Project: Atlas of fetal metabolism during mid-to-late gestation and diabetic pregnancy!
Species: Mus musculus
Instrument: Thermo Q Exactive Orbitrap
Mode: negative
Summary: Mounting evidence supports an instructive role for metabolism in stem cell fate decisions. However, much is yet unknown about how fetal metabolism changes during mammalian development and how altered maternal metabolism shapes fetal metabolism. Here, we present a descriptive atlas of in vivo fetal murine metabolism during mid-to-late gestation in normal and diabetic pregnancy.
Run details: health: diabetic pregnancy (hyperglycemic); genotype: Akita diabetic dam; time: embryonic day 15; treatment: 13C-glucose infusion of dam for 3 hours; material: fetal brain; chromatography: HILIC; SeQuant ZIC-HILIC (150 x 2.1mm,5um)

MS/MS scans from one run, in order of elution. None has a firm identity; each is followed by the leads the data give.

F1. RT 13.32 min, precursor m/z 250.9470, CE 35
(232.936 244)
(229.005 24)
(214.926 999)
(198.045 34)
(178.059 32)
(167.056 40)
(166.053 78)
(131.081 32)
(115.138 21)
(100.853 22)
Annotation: Likely inorganic or metal-containing ion.

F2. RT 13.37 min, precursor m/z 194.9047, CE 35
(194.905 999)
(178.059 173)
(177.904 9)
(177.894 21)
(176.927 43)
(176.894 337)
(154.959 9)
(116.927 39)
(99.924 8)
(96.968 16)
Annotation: Likely inorganic or metal-containing ion.

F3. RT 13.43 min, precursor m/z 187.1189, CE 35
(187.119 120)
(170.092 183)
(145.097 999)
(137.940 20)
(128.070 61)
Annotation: [M-H]- of C7H16N4O2; best candidate, uncertain: Homoarginine, N=C(N)NCCCCC(N)C(=O)O.

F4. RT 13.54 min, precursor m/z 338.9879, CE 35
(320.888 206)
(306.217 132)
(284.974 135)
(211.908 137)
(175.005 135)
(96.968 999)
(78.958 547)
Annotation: C6H13O12P2-; most likely C6H14O12P2 as [M-H]-. No structure assigned.

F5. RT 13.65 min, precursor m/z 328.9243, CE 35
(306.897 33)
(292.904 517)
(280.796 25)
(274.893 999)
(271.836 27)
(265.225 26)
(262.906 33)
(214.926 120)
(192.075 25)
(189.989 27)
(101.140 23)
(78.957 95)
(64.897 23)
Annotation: Likely inorganic or metal-containing ion.

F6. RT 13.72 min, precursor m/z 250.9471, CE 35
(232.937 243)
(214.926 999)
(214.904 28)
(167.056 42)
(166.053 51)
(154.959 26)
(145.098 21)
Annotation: Likely inorganic or metal-containing ion.

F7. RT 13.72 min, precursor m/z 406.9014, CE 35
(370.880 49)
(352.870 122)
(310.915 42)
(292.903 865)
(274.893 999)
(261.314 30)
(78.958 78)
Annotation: Likely inorganic or metal-containing ion.

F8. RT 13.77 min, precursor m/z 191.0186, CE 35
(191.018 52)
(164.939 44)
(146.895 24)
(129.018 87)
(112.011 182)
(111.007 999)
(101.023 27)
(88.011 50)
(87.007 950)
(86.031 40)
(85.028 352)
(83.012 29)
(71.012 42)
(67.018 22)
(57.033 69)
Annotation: The ion is C6H7O7-. This scan alone may not settle the call.

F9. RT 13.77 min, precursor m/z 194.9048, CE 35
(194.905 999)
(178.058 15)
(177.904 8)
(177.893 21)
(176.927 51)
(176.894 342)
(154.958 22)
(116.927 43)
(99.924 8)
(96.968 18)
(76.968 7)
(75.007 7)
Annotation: Likely inorganic or metal-containing ion.

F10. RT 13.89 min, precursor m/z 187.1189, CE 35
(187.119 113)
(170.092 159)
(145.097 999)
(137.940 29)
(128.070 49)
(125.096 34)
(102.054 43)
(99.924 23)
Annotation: [M-H]- of C7H16N4O2; best candidate, uncertain: Homoarginine, N=C(N)NCCCCC(N)C(=O)O.

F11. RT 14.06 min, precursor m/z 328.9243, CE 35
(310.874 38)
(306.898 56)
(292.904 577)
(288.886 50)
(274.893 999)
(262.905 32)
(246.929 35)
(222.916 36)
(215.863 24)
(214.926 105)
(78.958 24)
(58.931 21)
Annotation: Likely inorganic or metal-containing ion.

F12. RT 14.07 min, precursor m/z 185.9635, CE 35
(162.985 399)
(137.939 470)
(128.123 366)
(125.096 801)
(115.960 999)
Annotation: Likely inorganic or metal-containing ion.

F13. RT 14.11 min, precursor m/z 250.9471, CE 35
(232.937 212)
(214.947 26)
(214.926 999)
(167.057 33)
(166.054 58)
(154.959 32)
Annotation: Likely inorganic or metal-containing ion.

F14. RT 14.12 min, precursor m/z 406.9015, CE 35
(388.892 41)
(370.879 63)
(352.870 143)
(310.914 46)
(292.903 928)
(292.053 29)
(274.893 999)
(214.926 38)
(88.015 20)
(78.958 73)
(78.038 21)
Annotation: Likely inorganic or metal-containing ion.

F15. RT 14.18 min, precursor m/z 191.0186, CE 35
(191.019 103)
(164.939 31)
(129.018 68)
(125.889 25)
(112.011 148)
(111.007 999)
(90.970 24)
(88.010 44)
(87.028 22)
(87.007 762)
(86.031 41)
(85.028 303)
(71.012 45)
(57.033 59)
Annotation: The ion is C6H7O7-. This scan alone may not settle the call.

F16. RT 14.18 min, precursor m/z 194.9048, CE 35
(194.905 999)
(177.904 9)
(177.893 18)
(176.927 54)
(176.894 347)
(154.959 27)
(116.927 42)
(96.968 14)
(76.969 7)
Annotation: Likely inorganic or metal-containing ion.
